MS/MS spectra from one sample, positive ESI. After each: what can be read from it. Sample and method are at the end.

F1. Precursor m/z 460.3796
strong (>30%): 443.350 [C29H47O3+ loss of NH3] 425.342 [C29H45O2+ loss of H2O + NH3] 442.340 424.363 442.374
medium (5-30%): 301.217 [C20H29O2+] 407.328 [C29H43O+ loss of 2 H2O + NH3] 319.225 [C20H31O3+] 189.164 441.365 441.333 135.117 191.179 444.355
Result: C29H50NO3+; most likely C29H46O3 as [M+NH4]+. No structure assigned. This scan alone may not settle the call. Eluted at 659 s.

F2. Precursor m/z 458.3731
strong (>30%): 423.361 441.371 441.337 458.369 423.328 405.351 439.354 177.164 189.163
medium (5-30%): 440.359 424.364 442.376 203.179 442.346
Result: Best ion formula, uncertain: C30H49O3+. What was isolated is the M+1 isotope of that ion. Eluted at 660 s.

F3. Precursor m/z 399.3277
strong (>30%): 399.324 [C27H43O2+ precursor] 191.179 209.154 [C13H21O2+]
medium (5-30%): 381.316 [C27H41O+ loss of H2O] 95.086 [C7H11+] 195.138 [C12H19O2+] 163.148 109.101 [C8H13+] 121.103 203.178 135.117 149.131 191.144 [C13H19O+] 217.193
Result: Best ion formula, uncertain: C27H43O2+. Eluted at 663 s.

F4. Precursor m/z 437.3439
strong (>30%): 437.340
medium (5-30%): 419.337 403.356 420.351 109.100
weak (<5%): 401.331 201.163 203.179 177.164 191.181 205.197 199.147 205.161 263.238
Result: Best ion formula, uncertain: C30H45O2+. Eluted at 665 s.

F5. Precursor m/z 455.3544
strong (>30%): 455.352 [C30H47O3+ precursor] 437.342 [C30H45O2+ loss of H2O]
medium (5-30%): 438.345 439.322 [C29H43O3+ loss of CH4]
weak (<5%): 419.328 421.325 407.329 [C29H43O+ loss of CH4O2] 205.193 109.102 425.344
Result: C30H47O3+; most likely C30H46O3 as [M+H]+. No structure assigned. Eluted at 666 s.

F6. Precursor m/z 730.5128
strong (>30%): 229.143 [C12H21O4+] 109.100 [C8H13+] 241.144 [C13H21O4+] 730.512 [C39H72NO11+ precursor] 121.100 337.272 [C21H37O3+] 95.086 [C7H11+] 261.221 [C18H29O+] 137.096 [C9H13O+] 119.086 [C9H11+] 155.106 [C9H15O2+] 93.071 131.088 227.126
Result: Best ion formula, uncertain: C39H72NO11+. This spectrum alone may not be enough to confirm it. Eluted at 668 s.

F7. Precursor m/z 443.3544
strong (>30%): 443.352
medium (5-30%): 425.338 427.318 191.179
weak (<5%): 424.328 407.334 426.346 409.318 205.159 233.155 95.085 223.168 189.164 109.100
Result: C29H47O3+; most likely C29H46O3 as [M+H]+. No structure assigned. Eluted at 670 s.

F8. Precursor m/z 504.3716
strong (>30%): 487.342 [C30H47O5+ loss of NH3] 469.332 [C30H45O4+ loss of H2O + NH3] 504.370 [C30H50NO5+ precursor]
medium (5-30%): 453.338 451.322 [C30H43O3+ loss of 2 H2O + NH3] 455.350 488.341 191.181 427.314 425.344 [C29H45O2+ loss of CH5NO3] 470.334 486.359 [C30H48NO4+ loss of H2O] 173.123 161.133
Result: C30H50NO5+; most likely C30H46O5 as [M+NH4]+. No structure assigned. Eluted at 670 s.

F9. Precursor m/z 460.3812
strong (>30%): 443.351 [C29H47O3+ loss of NH3] 425.339 [C29H45O2+ loss of H2O + NH3] 442.376 441.368 460.376 [C29H50NO3+ precursor]
medium (5-30%): 383.331 [C27H43O+ loss of C2H7NO2] 442.339 426.342 191.178 444.355 207.174 [C14H23O+] 407.330 [C29H43O+ loss of 2 H2O + NH3] 203.180 424.364
Result: Best ion formula, uncertain: C29H50NO3+. Another ion of the same compound would help confirm this. Eluted at 674 s.

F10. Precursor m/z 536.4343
strong (>30%): 467.389 191.179 217.195 [C16H25+] 501.395 [C32H53O4+ loss of H2O + NH3] 407.368 [C30H47+] 403.321 [C26H43O3+] 109.101 [C8H13+] 189.164 325.288 385.310 249.185 [C16H25O2+]
medium (5-30%): 135.117 343.299 [C24H39O+] 203.180
Result: The ion is C32H58NO5+. Class: Prenol lipids. Eluted at 674 s.

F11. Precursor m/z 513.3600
strong (>30%): 485.362 [C31H49O4+ loss of CO] 513.357 [C32H49O5+ precursor]
medium (5-30%): 486.367 453.337 [C30H45O3+ loss of C2H4O2] 495.349 [C32H47O4+ loss of H2O] 223.166
weak (<5%): 435.327 [C30H43O2+ loss of C2H6O3] 479.350 419.330 189.162
Result: Best ion formula, uncertain: C32H49O5+. Eluted at 676 s.

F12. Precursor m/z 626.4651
strong (>30%): 412.370 [C29H48O+•]
medium (5-30%): 397.346 413.375 394.359 429.373 [C29H49O2+] 411.361 95.086 [C7H11+] 393.352 395.365 384.337
weak (<5%): 149.132 275.274 [C20H35+] 271.205 [C19H27O+] 135.117
Result: C35H64NO8+; most likely C35H60O8 as [M+NH4]+. No structure assigned. Eluted at 677 s.

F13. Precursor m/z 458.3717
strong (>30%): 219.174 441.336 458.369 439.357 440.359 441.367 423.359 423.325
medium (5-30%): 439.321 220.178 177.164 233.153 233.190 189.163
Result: C30H49O3+; most likely C30H48O3 as [M+H]+. No structure assigned. What was isolated is the M+1 isotope of that ion. Eluted at 677 s.

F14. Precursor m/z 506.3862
strong (>30%): 471.346 [C30H47O4+ loss of H2O + NH3] 506.383 [C30H52NO5+ precursor] 489.359 [C30H49O5+ loss of NH3]
medium (5-30%): 453.333 472.354 [C30H48O4+•] 453.371 157.124 470.334 95.086 [C7H11+] 454.338 109.100 443.355 123.116 488.340
Result: Best ion formula, uncertain: C30H52NO5+. Eluted at 680 s.

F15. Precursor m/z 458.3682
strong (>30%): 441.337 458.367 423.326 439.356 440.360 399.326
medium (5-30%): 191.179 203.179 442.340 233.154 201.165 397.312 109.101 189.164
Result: Low-mass fragments fit 109.101 C8H13+. Eluted at 682 s.

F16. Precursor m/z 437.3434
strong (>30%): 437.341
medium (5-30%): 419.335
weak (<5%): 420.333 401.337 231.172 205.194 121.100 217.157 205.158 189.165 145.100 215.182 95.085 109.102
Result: Best ion formula, uncertain: C30H45O2+. Eluted at 684 s.

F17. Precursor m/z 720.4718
strong (>30%): 149.095 121.100 107.049 [C7H7O+] 201.161 187.147 [C14H19+] 147.116 [C11H15+] 107.085 [C8H11+] 95.087 363.268 [C26H35O+] 95.048
medium (5-30%): 167.105 119.088 213.163 [C16H21+] 109.101 [C8H13+]
Result: Best ion formula, uncertain: C40H66NO10+. Eluted at 684 s.

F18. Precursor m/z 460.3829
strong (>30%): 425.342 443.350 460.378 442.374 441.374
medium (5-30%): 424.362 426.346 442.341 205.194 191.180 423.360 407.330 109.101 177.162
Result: Mass differences fit H2O + NH3 to 425.342. Low-mass fragments fit 109.101 C8H13+. Eluted at 689 s.

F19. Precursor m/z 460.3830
strong (>30%): 425.342 [C29H45O2+ loss of H2O + NH3] 443.352 [C29H47O3+ loss of NH3] 460.379 [C29H50NO3+ precursor]
medium (5-30%): 191.180 207.174 [C14H23O+] 426.344 442.340 442.374 424.363 441.371 407.331 [C29H43O+ loss of 2 H2O + NH3] 444.355 217.193 424.329
Result: Best ion formula, uncertain: C29H50NO3+. Possibly formed in the source. Eluted at 690 s.

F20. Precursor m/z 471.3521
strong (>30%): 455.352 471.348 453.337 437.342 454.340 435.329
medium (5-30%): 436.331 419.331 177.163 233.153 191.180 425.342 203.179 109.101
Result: C30H47O4+; most likely C30H46O4 as [M+H]+. No structure assigned. Eluted at 691 s.

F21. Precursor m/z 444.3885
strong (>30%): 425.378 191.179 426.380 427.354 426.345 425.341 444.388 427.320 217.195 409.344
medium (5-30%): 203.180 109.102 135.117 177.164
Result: Low-mass fragments fit 109.102 C8H13+. Eluted at 698 s.

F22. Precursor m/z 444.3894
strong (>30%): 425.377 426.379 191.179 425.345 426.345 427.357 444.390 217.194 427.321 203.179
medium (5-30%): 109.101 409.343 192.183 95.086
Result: Low-mass fragments fit 109.101 C8H13+, 95.086 C7H11+. Eluted at 699 s.

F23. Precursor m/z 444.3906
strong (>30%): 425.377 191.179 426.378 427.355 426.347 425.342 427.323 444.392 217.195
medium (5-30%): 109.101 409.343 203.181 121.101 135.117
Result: Mass differences fit H2O to 426.378. Low-mass fragments fit 109.101 C8H13+. Eluted at 700 s.

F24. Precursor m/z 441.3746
strong (>30%): 441.373 [C30H49O2+ precursor]
medium (5-30%): 423.359 423.325 191.179 135.117
weak (<5%): 203.180 161.132 109.101 [C8H13+] 175.148 189.163 95.085 [C7H11+] 405.353 [C30H45+ loss of 2 H2O] 424.332 149.133
Result: The ion is C30H49O2+. Class: Prenol lipids. Eluted at 702 s.

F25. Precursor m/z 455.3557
strong (>30%): 455.354 [C30H47O3+ precursor] 437.343 [C30H45O2+ loss of H2O]
medium (5-30%): 438.346
weak (<5%): 191.143 [C13H19O+] 149.133
Result: The ion is C30H47O3+. This scan alone may not settle the call. Eluted at 703 s.

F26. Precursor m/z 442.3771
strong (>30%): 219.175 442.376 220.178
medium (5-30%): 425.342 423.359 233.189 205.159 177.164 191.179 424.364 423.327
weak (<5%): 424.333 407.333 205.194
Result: C30H49O2+; most likely C30H48O2 as [M+H]+. No structure assigned. What was isolated is the M+1 isotope of that ion. Eluted at 706 s.

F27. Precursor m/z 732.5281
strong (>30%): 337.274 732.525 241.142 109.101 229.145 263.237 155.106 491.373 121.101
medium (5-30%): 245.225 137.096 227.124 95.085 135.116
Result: Low-mass fragments fit 137.096 C9H13O+, 109.101 C8H13+, 95.085 C7H11+. Eluted at 709 s.

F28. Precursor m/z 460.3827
strong (>30%): 443.352 [C29H47O3+ loss of NH3] 425.341 [C29H45O2+ loss of H2O + NH3] 442.376 441.374 460.381 [C29H50NO3+ precursor] 424.364
medium (5-30%): 424.333 [C29H44O2+•] 191.179 423.361 407.329 [C29H43O+ loss of 2 H2O + NH3] 444.354 205.194 426.345 189.163
Result: C29H50NO3+; most likely C29H46O3 as [M+NH4]+. No structure assigned. This scan alone may not settle the call. Eluted at 712 s.

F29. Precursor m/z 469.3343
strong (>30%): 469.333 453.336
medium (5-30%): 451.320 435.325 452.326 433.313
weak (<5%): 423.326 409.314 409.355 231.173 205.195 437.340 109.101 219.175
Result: The ion is C30H45O4+. Eluted at 713 s.

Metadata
Source given for the study: eudicotyledons
Acquired on: Maxis II q-TOF
Preparation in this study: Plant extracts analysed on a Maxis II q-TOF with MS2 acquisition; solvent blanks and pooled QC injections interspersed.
Data set: Various plant parts
Tags: Euphorbia, LC-MS
Repository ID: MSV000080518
